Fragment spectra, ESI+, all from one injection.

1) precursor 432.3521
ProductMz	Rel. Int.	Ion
112.077	122	C6H10NO+
161.133	65	C12H17+
255.211	33
273.221	74	C19H29O+
414.337	1000	C27H44NO2+
415.340	272
416.347	50
What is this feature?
[M+H]+ of C27H45NO3; a weak lead is CC1CNC2C(C)C3C(CC4C5CCC6CC(O)CCC6(C)C5CCC43C)OC2(O)C1 or something close to it. Likely class: Steroids and steroid derivatives. Estimated probability 0.51. tR 214 s.
Ranked candidates for C27H45NO3 [M+H]+: CC1CNC2C(C)C3C(CC4C5CCC6CC(O)CCC6(C)C5CCC43C)OC2(O)C1 (24%); CC1CNC2(CC1O)OC1CC3C4CCC5CC(O)CCC5(C)C4CCC3(C)C1C2C (6%); Peimine, CC1CCC2N(C1)CC1C3CC4C(CC(O)C5CC(O)CCC54C)C3CCC1C2(C)O (3%); something else (67%)

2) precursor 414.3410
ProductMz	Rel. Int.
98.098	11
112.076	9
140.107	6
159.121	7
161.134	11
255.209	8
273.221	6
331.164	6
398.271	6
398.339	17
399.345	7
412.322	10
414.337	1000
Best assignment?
Best ion formula, uncertain: C27H44NO2+. This scan alone may not settle the call. tR 214 s.

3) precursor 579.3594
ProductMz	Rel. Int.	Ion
112.073	42
123.047	44
255.213	47	C19H27+
297.165	87	C23H21+
298.170	59
299.132	48
299.177	277
300.185	230
304.118	85	C16H18NO5+
329.182	99
330.184	44
350.234	41	C20H32NO4+
394.225	63
408.231	95	C24H30N3O3+
409.230	41
422.194	80	C25H28NO5+
422.242	1000	C25H32N3O3+
423.254	951	C27H35O4+
424.257	561	C25H34N3O3+
425.256	142
436.175	331
437.168	87
454.178	77
456.185	41
547.327	271	C32H43N4O4+
548.326	169
549.337	223
561.237	53
Annotation?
Best ion formula, uncertain: C33H47N4O5+. Estimated probability 0.59. tR 214 s.

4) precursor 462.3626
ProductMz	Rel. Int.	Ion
121.066	62	C8H9O+
133.067	52
135.081	51	C9H11O+
140.107	239	C8H14NO+
147.120	77
150.093	59	C9H12NO+
161.110	72
161.135	461
162.134	69
165.092	326	C10H13O2+
166.096	75
197.132	125	C15H17+
211.153	69
215.185	60
255.214	244
256.221	72
263.122	59
272.198	55
273.174	106
273.221	1000	C19H29O+
274.227	289
287.204	79
373.268	80
395.314	55	C24H43O4+
412.321	454	C27H42NO2+
413.308	454	C27H41O3+
414.307	136
430.332	191	C27H44NO3+
Annotation?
Best ion formula, uncertain: C28H48NO4+. This scan alone may not settle the call. Estimated probability 0.81. tR 215 s.

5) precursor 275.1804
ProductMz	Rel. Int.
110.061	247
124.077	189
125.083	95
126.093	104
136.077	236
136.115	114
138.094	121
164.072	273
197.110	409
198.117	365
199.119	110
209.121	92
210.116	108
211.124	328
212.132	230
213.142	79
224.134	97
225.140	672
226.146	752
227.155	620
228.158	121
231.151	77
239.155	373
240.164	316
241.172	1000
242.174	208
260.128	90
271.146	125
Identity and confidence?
Likely calcium adduct ion: CaC13H28N2Na+. Estimated probability 0.65. tR 221 s.

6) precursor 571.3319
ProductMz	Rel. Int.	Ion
148.076	391	C9H10NO+
202.087	113	C12H12NO2+
267.150	72
269.168	47
277.166	105
278.177	52	C16H24NO3+
299.177	57
300.182	142
315.168	81
321.156	853
322.106	42
322.165	1000
323.171	829
324.177	134
402.250	338
403.256	74
404.247	47
425.257	43
446.174	105
446.241	799
447.248	646
448.254	693
449.262	252
450.261	42
527.336	106	C31H44N4NaO2+
528.344	61
549.344	42
571.325	857	C32H44N4NaO4+ precursor
What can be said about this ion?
Best ion formula, uncertain: C32H44N4NaO4+. Estimated probability 0.66. tR 221 s.

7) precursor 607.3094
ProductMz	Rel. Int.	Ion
148.075	82	C9H10NO+
202.086	50	C12H12NO2+
277.163	47
300.184	87
315.054	51
315.175	80	C23H23O+
321.160	297
322.165	390	C17H24NO5+
323.171	272	C15H23N4O4+
327.168	37
402.251	80
404.268	37
446.240	432
447.191	33
447.250	326
448.258	477	C27H34N3O3+
449.258	90
462.203	40
480.125	85
480.214	49
481.133	33
527.332	105
549.342	33
571.323	1000
572.327	295
573.326	66
587.287	76
589.318	40
What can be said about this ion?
Best ion formula, uncertain: C33H43N4O7+. This scan alone may not settle the call. Estimated probability 0.61. tR 222 s.

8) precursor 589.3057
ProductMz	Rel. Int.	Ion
297.125	117
299.139	359
300.143	48
346.192	31
348.208	42	C22H26N3O+
392.193	24
406.213	46
421.237	41
464.218	417
465.223	208
466.233	1000
467.235	210
468.242	25
589.303	65	C33H41N4O6+ precursor
Which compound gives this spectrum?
C33H41N4O6+; most likely C33H40N4O6 as [M+H]+. No structure assigned. This scan alone may not settle the call. Estimated probability 0.76. tR 222 s.
Ranked candidates for C33H40N4O6 [M+H]+: CC=C1C(=CC2=NC(=Cc3[nH]c(CC4NC(=O)C(CC)=C4C)c(C)c3CCC(=O)O)C(CCC(=O)O)=C2C)NC(=O)C1C (in silico) (10%); something else (90%)

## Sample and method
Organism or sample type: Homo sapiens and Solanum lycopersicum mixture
Acquired on: maXis
Material: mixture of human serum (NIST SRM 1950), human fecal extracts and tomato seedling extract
Extract: 70/30 methanol/water, SPE Oasis HLB
Serum percent: 0
Title: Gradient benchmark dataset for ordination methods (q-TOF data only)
